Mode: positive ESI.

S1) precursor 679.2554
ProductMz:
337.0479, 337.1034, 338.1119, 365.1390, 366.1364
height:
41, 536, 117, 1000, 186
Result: Formula candidates: C33H43O15+ (score 0.41, explains 100%); C31H44NaO15+ (score 0.08, explains 100%). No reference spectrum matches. Retention time: 295 s.

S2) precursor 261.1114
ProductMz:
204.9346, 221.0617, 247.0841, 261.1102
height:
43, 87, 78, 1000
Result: Best ion formula, uncertain: C13H18NaO4+. This ion alone may not settle the call. Retention time: 290 s.

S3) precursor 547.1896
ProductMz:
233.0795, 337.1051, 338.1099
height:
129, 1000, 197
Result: Formula candidates: C26H31N2O11+ (score 0.11, explains 79%). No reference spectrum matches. Retention time: 293 s.

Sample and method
MS platform: maXis
Run type: blank
Method: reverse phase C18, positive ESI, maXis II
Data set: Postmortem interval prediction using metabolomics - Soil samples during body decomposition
